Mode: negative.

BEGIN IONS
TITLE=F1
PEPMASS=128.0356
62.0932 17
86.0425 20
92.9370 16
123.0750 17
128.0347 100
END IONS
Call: The ion is C5H6NO3-. RT = 541 s Collision energy 35.

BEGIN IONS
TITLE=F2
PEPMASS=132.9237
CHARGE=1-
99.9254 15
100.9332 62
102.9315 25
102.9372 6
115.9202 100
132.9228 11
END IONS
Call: Reads as inorganic or metal-containing ion. Estimated probability 0.80. RT = 542 s Collision energy 35.

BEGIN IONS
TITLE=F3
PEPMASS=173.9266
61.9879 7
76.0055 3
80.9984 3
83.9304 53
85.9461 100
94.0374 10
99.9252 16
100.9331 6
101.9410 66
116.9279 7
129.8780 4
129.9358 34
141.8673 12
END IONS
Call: Reads as inorganic or metal-containing ion. Estimated probability 0.80. RT = 543 s Collision energy 35.

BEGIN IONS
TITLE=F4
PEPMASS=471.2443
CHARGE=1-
96.9596 24 HO4S-
471.2408 100 C24H39O7S- precursor
END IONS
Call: Ion C24H39O7S-, likely [M-H]- of C24H40O7S; structure open. A better scan would help confirm this. Estimated probability 0.90. RT = 544 s Collision energy 35.
Structure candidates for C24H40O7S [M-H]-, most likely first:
- 3-Ketopetromyzonol sulfate, CC(CCCOS(=O)(=O)O)C1CCC2C3C(O)CC4CC(=O)CCC4(C)C3CC(O)C12C, p=0.13
- deoxycholic acid 12-sulfate, CC(CCC(=O)O)C1CCC2C3CCC4CC(O)CCC4(C)C3CC(OS(=O)(=O)O)C12C, p=0.04
- Chenodeoxycholic acid sulfate, CC(CCC(=O)O)C1CCC2C3C(OS(=O)(=O)O)CC4CC(O)CCC4(C)C3CCC12C, p=0.04
- Ursodeoxycholic acid 3-sulfate, CC(CCC(=O)O)C1CCC2C3C(O)CC4CC(OS(=O)(=O)O)CCC4(C)C3CCC12C, p=0.04
- deoxycholic acid sulfate, CC(CCC(=O)OS(=O)(=O)O)C1CCC2C3C(O)CC4CCCCC4(C)C3CC(O)C12C, p=0.03
- not listed, p=0.72

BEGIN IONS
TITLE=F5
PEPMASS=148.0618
65.3086 16
70.0293 72 C3H4NO- loss of C2H6O3
94.7063 17
98.8297 17
118.2015 19
120.0660 100 C4H10NO3- loss of CO
134.0932 15
139.2001 16
END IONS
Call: The ion is C5H10NO4-. Estimated probability 0.92. RT = 544 s Collision energy 35.

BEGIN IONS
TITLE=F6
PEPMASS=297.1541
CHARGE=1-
132.9805 2
148.8085 2
148.8169 2
160.9752 6
181.8279 1
182.8122 1
183.0116 35 C8H7O3S-
184.0191 4 C8H8O3S-•
197.0269 2 C9H9O3S-
198.0350 2
219.9505 1
237.0603 3
297.1520 100 C16H25O3S- precursor
END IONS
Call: Tentatively 4-decan-3-ylbenzenesulfonic acid, CCCCCCCC(CC)c1ccc(S(=O)(=O)O)cc1 or a related isomer (C16H26O3S, [M-H]-). A better scan would help confirm this. Estimated probability 0.50. RT = 545 s Collision energy 35.

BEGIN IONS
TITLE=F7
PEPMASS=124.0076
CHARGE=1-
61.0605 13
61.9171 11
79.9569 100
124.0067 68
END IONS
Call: [M-H]- of C2H7NO3S, probably Taurine, NCCS(=O)(=O)O. Estimated probability 0.86. RT = 547 s Collision energy 35.
Structure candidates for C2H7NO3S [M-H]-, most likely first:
- Taurine, NCCS(=O)(=O)O, p=0.86
- dimethylsulfamic acid, CN(C)S(=O)(=O)O, p=0.09
- not listed, p=0.05

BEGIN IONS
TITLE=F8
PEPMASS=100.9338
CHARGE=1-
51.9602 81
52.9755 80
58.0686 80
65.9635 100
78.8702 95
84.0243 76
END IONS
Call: Reads as inorganic or metal-containing ion. Estimated probability 0.65. RT = 547 s Collision energy 35.

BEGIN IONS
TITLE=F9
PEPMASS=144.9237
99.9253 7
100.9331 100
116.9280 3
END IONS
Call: Reads as inorganic or metal-containing ion. Estimated probability 0.80. RT = 548 s Collision energy 35.

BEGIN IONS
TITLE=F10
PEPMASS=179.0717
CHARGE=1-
90.9241 9
92.0263 100 C6H4O-•
93.0341 32 C6H5O- loss of C4H6O2
136.0160 24 C7H4O3-•
137.0238 20 C7H5O3- loss of C3H6
150.9535 3
179.0706 87 C10H11O3- precursor
END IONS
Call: [M-H]- of C10H12O3; best candidate, uncertain: Propylparaben, CCCOC(=O)c1ccc(O)cc1. Estimated probability 0.64. RT = 549 s Collision energy 35.
Structure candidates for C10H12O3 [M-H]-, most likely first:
- Propylparaben, CCCOC(=O)c1ccc(O)cc1, p=0.64
- Isopropylparaben, CC(C)OC(=O)c1ccc(O)cc1, p=0.06
- propyl 3-hydroxybenzoate, CCCOC(=O)c1cccc(O)c1, p=0.04
- not listed, p=0.26

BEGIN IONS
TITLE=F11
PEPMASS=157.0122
89.0240 100 C3H5O3- loss of CHNaO2
END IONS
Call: [M-H+HCOONa]- of C3H6O3; best candidate, uncertain: Lactic acid, CC(O)C(=O)O. Another ion of the same compound would help confirm this. Estimated probability 0.67. RT = 552 s Collision energy 35.

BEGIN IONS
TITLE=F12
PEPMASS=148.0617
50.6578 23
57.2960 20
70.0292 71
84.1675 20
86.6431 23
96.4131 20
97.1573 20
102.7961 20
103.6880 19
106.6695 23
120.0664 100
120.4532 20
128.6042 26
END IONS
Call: Ion formula probably C5H10NO4-. Some main peaks are unassigned, so the spectrum may be mixed. RT = 552 s Collision energy 35.

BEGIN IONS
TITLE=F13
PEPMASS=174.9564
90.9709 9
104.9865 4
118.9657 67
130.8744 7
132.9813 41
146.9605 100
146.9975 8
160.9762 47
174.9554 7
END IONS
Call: Likely calcium adduct ion: CaC3H3O6-. Estimated probability 0.89. RT = 552 s Collision energy 35.

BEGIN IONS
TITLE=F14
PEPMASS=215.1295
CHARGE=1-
153.1280 58 C10H17O- loss of CH2O3
153.8257 4
158.8212 4
197.1176 37 C11H17O3- loss of H2O
200.1702 4
206.1336 4
207.8038 5
208.1151 4
215.1282 100 C11H19O4- precursor
END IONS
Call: [M-H]- of C11H20O4; best candidate, uncertain: Undecanedioic acid, O=C(O)CCCCCCCCCC(=O)O. Estimated probability 0.61. RT = 553 s Collision energy 35.
Structure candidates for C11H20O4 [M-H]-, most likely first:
- Undecanedioic acid, O=C(O)CCCCCCCCCC(=O)O, p=0.61
- 11-hydroxy-10-oxoundecanoic acid, O=C(O)CCCCCCCCC(=O)CO (in silico), p=0.03
- not listed, p=0.36

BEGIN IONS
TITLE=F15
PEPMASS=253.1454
148.8115 4
153.0552 4
185.1177 17 C10H17O3- loss of C4H4O
207.1384 100 C13H19O2- loss of CH2O2
221.0815 14
253.1438 73 C14H21O4- precursor
END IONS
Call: The ion is C14H21O4-. A better scan would help confirm this. Estimated probability 0.98. RT = 554 s Collision energy 35.

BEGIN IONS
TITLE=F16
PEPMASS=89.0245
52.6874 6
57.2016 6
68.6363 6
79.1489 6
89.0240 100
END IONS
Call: The ion is C3H5O3-. A better scan would help confirm this. RT = 554 s Collision energy 35.

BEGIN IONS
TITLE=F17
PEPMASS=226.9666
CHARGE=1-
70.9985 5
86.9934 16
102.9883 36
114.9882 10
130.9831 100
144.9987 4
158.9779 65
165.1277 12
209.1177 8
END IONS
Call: Reads as inorganic or metal-containing ion. A better scan would help confirm this. Estimated probability 0.78. RT = 554 s Collision energy 35.

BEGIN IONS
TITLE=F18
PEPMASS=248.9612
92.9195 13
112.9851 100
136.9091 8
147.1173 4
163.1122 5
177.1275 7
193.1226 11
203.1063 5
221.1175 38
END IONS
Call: Likely salt cluster ion: C4H2O6F3Na2-. Estimated probability 0.97. RT = 554 s Collision energy 35.

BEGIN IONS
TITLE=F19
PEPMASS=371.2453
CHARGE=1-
75.9219 7
78.0244 6
104.0779 6
145.0066 7
167.1070 17 C10H15O2-
171.1019 11 C9H15O3-
197.1173 7 C11H17O3-
201.9977 6
217.1956 8 C16H25-
279.1957 7 C17H27O3- loss of C3H8O3
297.2064 26 C17H29O4- loss of C3H6O2
309.1025 12
371.2429 100 C20H35O6- precursor
END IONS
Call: Ion formula probably C20H35O6-. Estimated probability 0.79. RT = 555 s Collision energy 35.

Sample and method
Species: Homo sapiens
MS platform: Thermo Fusion Tribrid Orbitrap
Study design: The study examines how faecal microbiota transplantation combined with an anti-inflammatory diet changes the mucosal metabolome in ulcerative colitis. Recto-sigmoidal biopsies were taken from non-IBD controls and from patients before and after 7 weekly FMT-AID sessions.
Treatment: none (non-IBD control)
Clinical group: non-IBD control
Material: colon biopsy
Run details: sample source: Biopsy; chromatography: Reversed phase; ACQUITY UPLC CSH C18 (100 x 1 mm, 1.7 um)
Study: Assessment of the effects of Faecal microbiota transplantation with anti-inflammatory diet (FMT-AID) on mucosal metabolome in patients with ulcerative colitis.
